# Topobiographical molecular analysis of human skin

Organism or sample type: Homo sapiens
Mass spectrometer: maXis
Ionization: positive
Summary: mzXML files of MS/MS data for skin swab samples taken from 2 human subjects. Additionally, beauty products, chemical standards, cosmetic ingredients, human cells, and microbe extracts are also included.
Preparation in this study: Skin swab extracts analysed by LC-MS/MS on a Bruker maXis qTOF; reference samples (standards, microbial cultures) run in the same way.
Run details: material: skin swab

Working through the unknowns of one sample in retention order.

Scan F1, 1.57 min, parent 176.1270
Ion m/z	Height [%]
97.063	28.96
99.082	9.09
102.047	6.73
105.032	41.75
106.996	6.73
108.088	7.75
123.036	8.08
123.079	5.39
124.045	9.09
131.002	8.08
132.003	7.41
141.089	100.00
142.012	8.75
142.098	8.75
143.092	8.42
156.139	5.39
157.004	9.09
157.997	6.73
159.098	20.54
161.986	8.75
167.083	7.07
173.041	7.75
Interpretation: Tentative composition C8H18NO3+. This scan alone may not settle the call. (p = 0.77).
Peaks: 141.089 C8H13O2+ (H2O + NH3 lost); 123.079 C8H11O+ (2 H2O + NH3 lost); 97.063 C6H9O+ (C2H9NO2 lost)

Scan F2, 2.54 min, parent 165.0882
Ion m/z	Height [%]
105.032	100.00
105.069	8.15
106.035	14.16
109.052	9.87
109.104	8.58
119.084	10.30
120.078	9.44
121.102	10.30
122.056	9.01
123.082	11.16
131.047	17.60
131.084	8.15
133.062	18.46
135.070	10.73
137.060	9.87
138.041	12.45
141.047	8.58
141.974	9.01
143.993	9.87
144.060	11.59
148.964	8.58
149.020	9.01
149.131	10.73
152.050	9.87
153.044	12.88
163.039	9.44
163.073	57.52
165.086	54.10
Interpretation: Tentative composition C8H14NaO2+.

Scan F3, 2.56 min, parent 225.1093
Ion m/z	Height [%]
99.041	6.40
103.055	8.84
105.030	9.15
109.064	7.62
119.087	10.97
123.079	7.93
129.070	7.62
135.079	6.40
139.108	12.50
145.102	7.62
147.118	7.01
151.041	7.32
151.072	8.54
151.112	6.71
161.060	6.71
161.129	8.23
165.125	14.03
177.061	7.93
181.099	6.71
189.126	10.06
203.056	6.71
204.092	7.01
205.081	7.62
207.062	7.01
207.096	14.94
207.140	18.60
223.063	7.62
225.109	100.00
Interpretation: Tentative composition C12H17O4+. This spectrum alone may not be enough to confirm it.

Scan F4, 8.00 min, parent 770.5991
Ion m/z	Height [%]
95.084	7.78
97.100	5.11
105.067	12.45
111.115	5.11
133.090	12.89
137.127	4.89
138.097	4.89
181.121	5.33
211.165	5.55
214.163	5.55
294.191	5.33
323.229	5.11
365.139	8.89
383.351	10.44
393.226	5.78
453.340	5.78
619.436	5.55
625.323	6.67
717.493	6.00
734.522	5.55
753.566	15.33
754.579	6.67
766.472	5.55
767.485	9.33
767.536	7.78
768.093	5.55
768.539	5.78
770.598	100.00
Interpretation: Tentative composition C40H84NO12+. This scan alone may not settle the call.

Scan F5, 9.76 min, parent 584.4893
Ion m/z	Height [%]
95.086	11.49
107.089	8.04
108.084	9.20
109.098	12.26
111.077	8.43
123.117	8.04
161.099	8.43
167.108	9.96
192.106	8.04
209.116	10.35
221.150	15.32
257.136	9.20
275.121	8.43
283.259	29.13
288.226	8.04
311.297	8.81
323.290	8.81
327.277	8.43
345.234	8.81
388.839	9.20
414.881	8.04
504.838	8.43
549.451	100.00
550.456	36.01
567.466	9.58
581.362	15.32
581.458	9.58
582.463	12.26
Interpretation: Tentative composition C34H66NO6+. (p = 0.60).
Peaks: 549.451 C34H61O5+ (H2O + NH3 lost); 323.290 C21H39O2+; 283.259 C18H35O2+; 257.136 C13H21O5+; 221.150 C14H21O2+; 209.116 C12H17O3+; 123.117 C9H15+; 95.086 C7H11+
